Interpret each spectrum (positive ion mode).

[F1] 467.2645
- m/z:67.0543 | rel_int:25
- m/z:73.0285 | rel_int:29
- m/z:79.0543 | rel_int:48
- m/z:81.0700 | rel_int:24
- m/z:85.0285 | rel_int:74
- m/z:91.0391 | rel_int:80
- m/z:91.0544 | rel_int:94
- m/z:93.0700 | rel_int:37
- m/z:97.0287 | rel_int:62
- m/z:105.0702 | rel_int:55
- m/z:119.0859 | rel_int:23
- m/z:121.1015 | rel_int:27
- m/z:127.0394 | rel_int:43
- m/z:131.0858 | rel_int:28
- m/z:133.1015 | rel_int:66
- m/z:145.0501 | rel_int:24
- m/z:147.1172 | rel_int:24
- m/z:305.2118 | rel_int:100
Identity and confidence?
Likely the lipid MGMG 16:4 (C25H40O9, [M+H-H2O]+). Estimated probability 0.79. Eluted at 13.4 min.
Fragment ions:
  67.0543: C5H7+
  73.0285: C3H5O2+
  79.0543: C6H7+
  81.0700: C6H9+
  85.0285: C4H5O2+
  91.0391: C3H7O3+
  91.0544: C7H7+
  93.0700: C7H9+
  97.0287: C5H5O2+
  105.0702: C8H9+
  119.0859: C9H11+
  121.1015: C9H13+
  127.0394: C6H7O3+
  131.0858: C10H11+
  133.1015: C10H13+
  145.0501: C6H9O4+
  147.1172: C11H15+
  305.2118: C19H29O3+ loss of C6H10O5

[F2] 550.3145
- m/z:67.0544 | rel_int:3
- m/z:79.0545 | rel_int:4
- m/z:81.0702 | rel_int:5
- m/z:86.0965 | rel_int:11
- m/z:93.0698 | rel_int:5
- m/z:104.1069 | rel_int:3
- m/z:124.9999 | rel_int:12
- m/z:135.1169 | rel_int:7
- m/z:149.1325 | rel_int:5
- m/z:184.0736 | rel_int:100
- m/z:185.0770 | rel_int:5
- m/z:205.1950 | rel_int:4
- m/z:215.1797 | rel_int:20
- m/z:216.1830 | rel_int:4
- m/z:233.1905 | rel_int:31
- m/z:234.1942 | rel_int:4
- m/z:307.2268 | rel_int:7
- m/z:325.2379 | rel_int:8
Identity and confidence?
Tentatively the lipid LPC 18:3;O2 (C26H48NO9P, [M+H]+). Estimated probability 0.79. Eluted at 13.3 min.
Fragment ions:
  79.0545: C6H7+
  81.0702: C6H9+
  86.0965: C5H12N+
  93.0698: C7H9+
  124.9999: C2H6O4P+
  135.1169: C10H15+
  149.1325: C11H17+
  184.0736: C5H15NO4P+
  215.1797: C16H23+
  233.1905: C16H25O+
  307.2268: C19H31O3+
  325.2379: C19H33O4+

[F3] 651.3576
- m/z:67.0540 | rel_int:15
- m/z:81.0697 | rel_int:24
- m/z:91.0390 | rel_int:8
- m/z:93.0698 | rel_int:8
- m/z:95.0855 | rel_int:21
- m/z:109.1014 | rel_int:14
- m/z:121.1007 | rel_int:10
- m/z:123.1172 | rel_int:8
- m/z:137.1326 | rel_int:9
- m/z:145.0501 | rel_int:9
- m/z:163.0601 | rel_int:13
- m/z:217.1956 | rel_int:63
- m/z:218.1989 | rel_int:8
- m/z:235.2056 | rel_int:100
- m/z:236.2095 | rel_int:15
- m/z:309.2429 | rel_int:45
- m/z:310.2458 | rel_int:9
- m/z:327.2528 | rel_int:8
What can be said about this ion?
Best ion formula, uncertain: C31H55O14+. Eluted at 13.7 min.
Fragment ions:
  67.0540: C5H7+
  81.0697: C6H9+
  91.0390: C3H7O3+
  93.0698: C7H9+
  95.0855: C7H11+
  109.1014: C8H13+
  121.1007: C9H13+
  123.1172: C9H15+
  137.1326: C10H17+
  145.0501: C6H9O4+
  163.0601: C6H11O5+
  217.1956: C16H25+
  235.2056: C16H27O+
  309.2429: C19H33O3+
  327.2528: C19H35O4+

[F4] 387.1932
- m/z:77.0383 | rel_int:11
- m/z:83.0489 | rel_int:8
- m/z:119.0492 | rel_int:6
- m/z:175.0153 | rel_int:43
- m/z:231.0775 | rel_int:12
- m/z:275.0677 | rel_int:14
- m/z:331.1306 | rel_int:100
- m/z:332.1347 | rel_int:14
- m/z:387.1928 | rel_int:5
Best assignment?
Formula candidates: C19H32O6P+ (90% of fragment height). Neutral losses: C4H8 to 331.1306. By mass alone: 77.0383 C6H5+. Eluted at 13.8 min.

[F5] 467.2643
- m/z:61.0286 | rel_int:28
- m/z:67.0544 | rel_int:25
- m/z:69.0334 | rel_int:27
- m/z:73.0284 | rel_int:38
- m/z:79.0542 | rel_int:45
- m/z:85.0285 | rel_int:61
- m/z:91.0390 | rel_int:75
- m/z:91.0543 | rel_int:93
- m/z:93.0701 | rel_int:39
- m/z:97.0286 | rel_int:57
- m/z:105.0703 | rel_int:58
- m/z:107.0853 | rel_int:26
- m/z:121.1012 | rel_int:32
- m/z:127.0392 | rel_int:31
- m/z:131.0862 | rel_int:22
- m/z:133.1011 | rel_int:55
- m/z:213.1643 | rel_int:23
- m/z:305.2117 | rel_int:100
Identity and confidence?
Likely the lipid MGMG 16:4 (C25H40O9, [M+H-H2O]+). Estimated probability 0.79. Eluted at 13.4 min.
Fragment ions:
  61.0286: C2H5O2+
  67.0544: C5H7+
  69.0334: C4H5O+
  73.0284: C3H5O2+
  79.0542: C6H7+
  85.0285: C4H5O2+
  91.0390: C3H7O3+
  91.0543: C7H7+
  93.0701: C7H9+
  97.0286: C5H5O2+
  105.0703: C8H9+
  107.0853: C8H11+
  121.1012: C9H13+
  127.0392: C6H7O3+
  131.0862: C10H11+
  133.1011: C10H13+
  213.1643: C16H21+
  305.2117: C19H29O3+ loss of C6H10O5

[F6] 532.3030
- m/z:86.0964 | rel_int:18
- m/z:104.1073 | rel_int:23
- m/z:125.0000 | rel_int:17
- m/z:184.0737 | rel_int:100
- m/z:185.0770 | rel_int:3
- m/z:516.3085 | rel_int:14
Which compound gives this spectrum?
Tentatively the lipid PC 18:3 (C26H46NO8P, [M+H]+). Estimated probability 0.52. Eluted at 13.3 min.
Fragment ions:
  86.0964: C5H12N+
  104.1073: C5H14NO+
  125.0000: C2H6O4P+
  184.0737: C5H15NO4P+

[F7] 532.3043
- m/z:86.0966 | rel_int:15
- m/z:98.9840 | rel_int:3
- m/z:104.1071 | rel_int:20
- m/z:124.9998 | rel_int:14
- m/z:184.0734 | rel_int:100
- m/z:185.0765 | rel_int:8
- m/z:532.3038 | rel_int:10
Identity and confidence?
Tentatively the lipid PC 18:3 (C26H46NO8P, [M+H]+). Estimated probability 0.52. Eluted at 13.6 min.
Fragment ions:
  86.0966: C5H12N+
  104.1071: C5H14NO+
  124.9998: C2H6O4P+
  184.0734: C5H15NO4P+
  532.3038: C26H47NO8P+ precursor

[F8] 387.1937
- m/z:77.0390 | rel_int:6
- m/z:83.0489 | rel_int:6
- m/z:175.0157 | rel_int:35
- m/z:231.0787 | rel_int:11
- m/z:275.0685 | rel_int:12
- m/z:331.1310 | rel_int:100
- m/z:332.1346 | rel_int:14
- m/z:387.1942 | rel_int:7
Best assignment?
Best ion formula, uncertain: C19H32O6P+. Estimated probability 0.66. Eluted at 13.8 min.
Candidates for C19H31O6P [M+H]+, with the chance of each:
  CC(C)(C)c1ccc(OP2(=O)OCC(CO)(CO)CO2)c(C(C)(C)C)c1 (in silico) 18%
  other 82%
Fragment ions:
  77.0390: C6H5+
  83.0489: C5H7O+
  175.0157: C6H8O4P+
  231.0787: C10H16O4P+ loss of C9H16O2
  275.0685: C11H16O6P+ loss of C8H16
  331.1310: C15H24O6P+ loss of C4H8
  387.1942: C19H32O6P+ precursor

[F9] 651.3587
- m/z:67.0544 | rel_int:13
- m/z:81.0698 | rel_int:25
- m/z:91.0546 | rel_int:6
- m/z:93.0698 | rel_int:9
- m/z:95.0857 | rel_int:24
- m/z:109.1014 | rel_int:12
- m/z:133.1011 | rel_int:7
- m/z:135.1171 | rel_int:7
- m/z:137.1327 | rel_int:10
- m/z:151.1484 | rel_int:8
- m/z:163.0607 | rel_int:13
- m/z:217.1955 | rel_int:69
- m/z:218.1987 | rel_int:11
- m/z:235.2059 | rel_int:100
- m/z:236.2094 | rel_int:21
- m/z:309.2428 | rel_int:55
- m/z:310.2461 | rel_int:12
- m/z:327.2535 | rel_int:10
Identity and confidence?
Best ion formula, uncertain: C31H55O14+. Eluted at 13.7 min.
Fragment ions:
  67.0544: C5H7+
  81.0698: C6H9+
  91.0546: C7H7+
  93.0698: C7H9+
  95.0857: C7H11+
  109.1014: C8H13+
  133.1011: C10H13+
  135.1171: C10H15+
  137.1327: C10H17+
  151.1484: C11H19+
  163.0607: C6H11O5+
  217.1955: C16H25+
  235.2059: C16H27O+
  309.2428: C19H33O3+
  327.2535: C19H35O4+

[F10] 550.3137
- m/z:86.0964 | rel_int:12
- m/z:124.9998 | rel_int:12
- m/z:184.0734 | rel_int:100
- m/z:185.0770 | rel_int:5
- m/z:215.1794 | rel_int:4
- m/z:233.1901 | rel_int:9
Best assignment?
Tentatively the lipid LPC 18:3;O2 (C26H48NO9P, [M+H]+). Estimated probability 0.81. Eluted at 13.5 min.
Fragment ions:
  86.0964: C5H12N+
  124.9998: C2H6O4P+
  184.0734: C5H15NO4P+
  233.1901: C16H25O+

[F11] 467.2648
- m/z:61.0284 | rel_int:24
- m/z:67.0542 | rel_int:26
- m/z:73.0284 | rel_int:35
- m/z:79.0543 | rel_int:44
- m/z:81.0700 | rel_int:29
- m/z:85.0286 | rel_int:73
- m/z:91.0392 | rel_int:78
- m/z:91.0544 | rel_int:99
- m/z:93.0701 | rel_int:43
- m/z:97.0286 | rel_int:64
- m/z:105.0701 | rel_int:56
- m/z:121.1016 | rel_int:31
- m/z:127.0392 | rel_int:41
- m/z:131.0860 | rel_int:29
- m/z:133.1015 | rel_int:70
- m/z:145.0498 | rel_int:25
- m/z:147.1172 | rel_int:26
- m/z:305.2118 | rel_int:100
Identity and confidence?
Likely the lipid MGMG 16:4 (C25H40O9, [M+H-H2O]+). Estimated probability 0.79. Eluted at 13.4 min.
Fragment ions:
  61.0284: C2H5O2+
  67.0542: C5H7+
  73.0284: C3H5O2+
  79.0543: C6H7+
  81.0700: C6H9+
  85.0286: C4H5O2+
  91.0392: C3H7O3+
  91.0544: C7H7+
  93.0701: C7H9+
  97.0286: C5H5O2+
  105.0701: C8H9+
  121.1016: C9H13+
  127.0392: C6H7O3+
  131.0860: C10H11+
  133.1015: C10H13+
  145.0498: C6H9O4+
  147.1172: C11H15+
  305.2118: C19H29O3+ loss of C6H10O5

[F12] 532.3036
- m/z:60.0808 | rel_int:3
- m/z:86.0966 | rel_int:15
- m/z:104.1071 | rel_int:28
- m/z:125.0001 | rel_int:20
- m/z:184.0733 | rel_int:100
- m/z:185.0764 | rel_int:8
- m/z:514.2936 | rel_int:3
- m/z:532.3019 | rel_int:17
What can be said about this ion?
Tentatively the lipid PC 18:3 (C26H46NO8P, [M+H]+). Estimated probability 0.52. Eluted at 13.5 min.
Fragment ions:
  86.0966: C5H12N+
  104.1071: C5H14NO+
  125.0001: C2H6O4P+
  184.0733: C5H15NO4P+
  532.3019: C26H47NO8P+ precursor

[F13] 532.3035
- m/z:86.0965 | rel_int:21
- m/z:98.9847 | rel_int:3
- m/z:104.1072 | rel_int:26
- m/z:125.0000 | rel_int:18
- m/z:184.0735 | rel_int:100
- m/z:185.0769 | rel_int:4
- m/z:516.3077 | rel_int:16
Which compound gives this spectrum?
Tentatively the lipid PC 18:3 (C26H46NO8P, [M+H]+). Estimated probability 0.52. Eluted at 13.3 min.
Fragment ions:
  86.0965: C5H12N+
  104.1072: C5H14NO+
  125.0000: C2H6O4P+
  184.0735: C5H15NO4P+

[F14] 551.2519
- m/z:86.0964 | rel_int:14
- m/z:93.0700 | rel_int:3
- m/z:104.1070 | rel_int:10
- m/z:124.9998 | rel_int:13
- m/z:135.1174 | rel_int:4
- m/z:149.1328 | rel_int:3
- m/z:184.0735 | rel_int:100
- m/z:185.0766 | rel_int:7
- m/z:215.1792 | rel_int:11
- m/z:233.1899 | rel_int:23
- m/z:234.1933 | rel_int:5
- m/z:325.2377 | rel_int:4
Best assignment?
By mass alone: 104.1070 C5H14NO+, 86.0964 C5H12N+. Eluted at 13.5 min.

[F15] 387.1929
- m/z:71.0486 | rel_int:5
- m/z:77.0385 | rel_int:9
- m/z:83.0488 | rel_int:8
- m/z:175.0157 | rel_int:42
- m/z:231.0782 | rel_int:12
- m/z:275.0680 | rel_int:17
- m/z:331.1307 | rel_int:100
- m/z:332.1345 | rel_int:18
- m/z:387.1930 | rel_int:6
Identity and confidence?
Best ion formula, uncertain: C19H32O6P+. Estimated probability 0.66. Eluted at 13.9 min.
Candidates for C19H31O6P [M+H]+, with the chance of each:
  CC(C)(C)c1ccc(OP2(=O)OCC(CO)(CO)CO2)c(C(C)(C)C)c1 (in silico) 18%
  other 82%
Fragment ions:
  71.0486: C4H7O+
  77.0385: C6H5+
  83.0488: C5H7O+
  175.0157: C6H8O4P+
  231.0782: C10H16O4P+ loss of C9H16O2
  275.0680: C11H16O6P+ loss of C8H16
  331.1307: C15H24O6P+ loss of C4H8
  387.1930: C19H32O6P+ precursor

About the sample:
Organism: Pseudo-nitzschia multistriata
Instrument: Bruker Daltonics maXis series
Run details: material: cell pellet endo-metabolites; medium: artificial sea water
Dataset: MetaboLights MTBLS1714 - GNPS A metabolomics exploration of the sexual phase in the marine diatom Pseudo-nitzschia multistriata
